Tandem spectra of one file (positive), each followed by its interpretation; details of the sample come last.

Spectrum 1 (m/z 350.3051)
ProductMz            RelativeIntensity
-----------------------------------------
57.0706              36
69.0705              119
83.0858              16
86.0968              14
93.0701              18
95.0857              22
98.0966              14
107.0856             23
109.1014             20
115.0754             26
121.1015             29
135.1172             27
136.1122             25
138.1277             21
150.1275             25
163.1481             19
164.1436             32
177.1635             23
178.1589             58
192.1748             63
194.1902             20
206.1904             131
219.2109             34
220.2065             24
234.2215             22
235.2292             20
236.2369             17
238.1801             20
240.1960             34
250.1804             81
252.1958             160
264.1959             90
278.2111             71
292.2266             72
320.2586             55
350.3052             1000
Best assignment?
C22H40NO2+; most likely C22H39NO2 as [M+H]+. No structure assigned. Confidence 0.84. Retention time: 355 s.

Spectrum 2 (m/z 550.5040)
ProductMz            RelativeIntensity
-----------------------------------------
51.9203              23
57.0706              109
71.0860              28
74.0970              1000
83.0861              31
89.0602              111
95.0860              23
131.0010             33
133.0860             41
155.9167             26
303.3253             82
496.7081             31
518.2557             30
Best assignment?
By mass alone: 89.0602 C4H9O2+, 74.0970 C4H12N+. No formula scored well. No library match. Retention time: 353 s.

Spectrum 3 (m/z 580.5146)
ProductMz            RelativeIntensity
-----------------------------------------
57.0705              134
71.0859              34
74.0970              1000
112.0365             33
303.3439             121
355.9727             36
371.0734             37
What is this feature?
By mass alone: 74.0970 C4H12N+, 57.0705 C4H9+. No formula scored well. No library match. Retention time: 355 s.

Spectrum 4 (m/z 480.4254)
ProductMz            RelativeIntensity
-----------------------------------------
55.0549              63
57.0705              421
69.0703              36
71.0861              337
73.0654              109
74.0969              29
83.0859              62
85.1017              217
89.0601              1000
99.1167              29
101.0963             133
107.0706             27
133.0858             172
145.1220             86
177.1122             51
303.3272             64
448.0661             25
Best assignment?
[M+NH4]+ of C26H54O6; a weak lead is CCCCCCCCCCCCOCCOCCOCCOCCOCCOCCCC or something close to it. Confidence 0.68. Retention time: 348 s.
Structure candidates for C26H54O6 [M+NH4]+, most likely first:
CCCCCCCCCCCCOCCOCCOCCOCCOCCOCCCC 0.68
something else 0.32

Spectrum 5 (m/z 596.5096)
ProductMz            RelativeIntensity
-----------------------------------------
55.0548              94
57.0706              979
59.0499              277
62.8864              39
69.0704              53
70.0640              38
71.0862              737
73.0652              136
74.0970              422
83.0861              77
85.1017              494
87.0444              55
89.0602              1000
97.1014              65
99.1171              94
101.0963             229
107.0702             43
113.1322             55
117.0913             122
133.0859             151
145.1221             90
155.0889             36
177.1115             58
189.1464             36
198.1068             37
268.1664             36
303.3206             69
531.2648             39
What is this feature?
Best ion formula, uncertain: C32H70NO8+. Confidence 0.86. Retention time: 359 s.

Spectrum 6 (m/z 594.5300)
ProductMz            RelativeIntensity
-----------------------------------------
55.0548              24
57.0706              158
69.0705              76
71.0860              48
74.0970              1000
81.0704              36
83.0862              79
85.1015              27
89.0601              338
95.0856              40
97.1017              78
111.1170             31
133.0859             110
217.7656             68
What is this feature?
Best ion formula, uncertain: C33H72NO7+. Confidence 0.58. Retention time: 350 s.

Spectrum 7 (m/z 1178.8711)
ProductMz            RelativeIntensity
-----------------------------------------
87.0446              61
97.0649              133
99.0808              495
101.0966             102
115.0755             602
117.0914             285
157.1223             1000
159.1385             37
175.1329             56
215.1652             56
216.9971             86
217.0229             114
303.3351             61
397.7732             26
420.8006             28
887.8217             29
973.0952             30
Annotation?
By mass alone: 157.1223 C9H17O2+, 115.0755 C6H11O2+, 99.0808 C6H11O+. No formula scored well. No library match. Retention time: 355 s.

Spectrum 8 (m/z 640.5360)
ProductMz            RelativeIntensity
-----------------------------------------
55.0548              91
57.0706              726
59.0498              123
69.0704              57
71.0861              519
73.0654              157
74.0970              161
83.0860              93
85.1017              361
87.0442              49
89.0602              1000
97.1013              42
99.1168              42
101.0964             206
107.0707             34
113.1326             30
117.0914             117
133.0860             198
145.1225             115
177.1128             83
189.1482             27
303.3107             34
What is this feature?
[M+NH4]+ of C34H70O9; a weak lead is CCCCCCCCCCCCCCCCCCOCCOCCOCCOCCOCCOCCOCCOCCO or something close to it. Confidence 0.61. Retention time: 358 s.
Structure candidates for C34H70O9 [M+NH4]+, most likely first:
CCCCCCCCCCCCCCCCCCOCCOCCOCCOCCOCCOCCOCCOCCO 0.61
something else 0.39

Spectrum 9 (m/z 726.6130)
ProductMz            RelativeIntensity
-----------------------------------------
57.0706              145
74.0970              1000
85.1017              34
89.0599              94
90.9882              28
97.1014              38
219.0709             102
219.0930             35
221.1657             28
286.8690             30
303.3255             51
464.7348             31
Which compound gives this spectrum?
By mass alone: 89.0599 C4H9O2+, 74.0970 C4H12N+. No formula scored well. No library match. Retention time: 352 s.

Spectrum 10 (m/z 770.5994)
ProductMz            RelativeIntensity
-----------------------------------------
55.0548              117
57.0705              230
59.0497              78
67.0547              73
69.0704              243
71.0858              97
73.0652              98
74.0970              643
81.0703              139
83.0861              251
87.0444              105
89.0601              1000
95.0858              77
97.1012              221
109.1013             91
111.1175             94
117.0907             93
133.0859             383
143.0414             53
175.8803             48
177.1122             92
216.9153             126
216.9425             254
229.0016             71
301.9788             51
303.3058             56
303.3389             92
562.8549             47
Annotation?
Best ion formula, uncertain: C40H84NO12+. This ion alone may not settle the call. Confidence 0.88. Retention time: 347 s.

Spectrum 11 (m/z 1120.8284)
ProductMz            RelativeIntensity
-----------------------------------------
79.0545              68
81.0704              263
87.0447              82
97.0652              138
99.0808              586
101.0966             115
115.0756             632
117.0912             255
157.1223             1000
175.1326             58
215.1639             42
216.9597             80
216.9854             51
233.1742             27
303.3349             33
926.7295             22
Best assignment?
By mass alone: 157.1223 C9H17O2+, 115.0756 C6H11O2+, 99.0808 C6H11O+. No formula scored well. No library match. Retention time: 348 s.

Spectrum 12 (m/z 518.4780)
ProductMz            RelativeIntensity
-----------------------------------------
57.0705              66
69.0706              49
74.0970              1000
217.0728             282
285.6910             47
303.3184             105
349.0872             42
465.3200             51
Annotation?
By mass alone: 74.0970 C4H12N+, 57.0705 C4H9+. Tentative formulas, best first: C30H64NO5+ (score 0.60, explains 42%). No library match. Retention time: 354 s.

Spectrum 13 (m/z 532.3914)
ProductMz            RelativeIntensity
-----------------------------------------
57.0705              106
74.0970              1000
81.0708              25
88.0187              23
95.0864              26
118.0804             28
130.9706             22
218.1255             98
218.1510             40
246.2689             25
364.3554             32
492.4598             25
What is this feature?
By mass alone: 74.0970 C4H12N+, 57.0705 C4H9+. No formula scored well. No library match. Retention time: 351 s.

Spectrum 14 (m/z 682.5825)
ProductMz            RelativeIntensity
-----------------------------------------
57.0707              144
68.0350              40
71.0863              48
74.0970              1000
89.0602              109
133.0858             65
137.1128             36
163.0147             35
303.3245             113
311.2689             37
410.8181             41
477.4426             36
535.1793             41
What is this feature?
By mass alone: 89.0602 C4H9O2+, 74.0970 C4H12N+. No formula scored well. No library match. Retention time: 353 s.

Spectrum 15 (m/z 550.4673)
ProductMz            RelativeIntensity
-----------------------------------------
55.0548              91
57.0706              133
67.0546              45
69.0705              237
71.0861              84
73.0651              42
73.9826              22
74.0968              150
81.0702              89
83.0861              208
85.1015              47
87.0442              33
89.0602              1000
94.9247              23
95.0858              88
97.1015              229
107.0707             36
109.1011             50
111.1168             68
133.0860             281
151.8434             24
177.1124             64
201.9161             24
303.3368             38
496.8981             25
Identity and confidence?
[M+NH4]+ of C30H60O7; a weak lead is CCCCCCCCC=CCCCCCCCCOCCOCCOCCOCCOCCOCCO or something close to it. Class: Organooxygen compounds. Confidence 0.63. Retention time: 349 s.
Structure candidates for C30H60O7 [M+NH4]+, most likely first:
CCCCCCCCC=CCCCCCCCCOCCOCCOCCOCCOCCOCCO 0.63
something else 0.37

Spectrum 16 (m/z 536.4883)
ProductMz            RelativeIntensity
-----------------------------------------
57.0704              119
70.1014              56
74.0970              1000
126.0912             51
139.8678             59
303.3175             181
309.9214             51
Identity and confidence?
By mass alone: 126.0912 C7H12NO+, 74.0970 C4H12N+, 57.0704 C4H9+. No formula scored well. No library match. Retention time: 355 s.

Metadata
Source: Staphylococcus
MS platform: Q Exactive HF
Preparation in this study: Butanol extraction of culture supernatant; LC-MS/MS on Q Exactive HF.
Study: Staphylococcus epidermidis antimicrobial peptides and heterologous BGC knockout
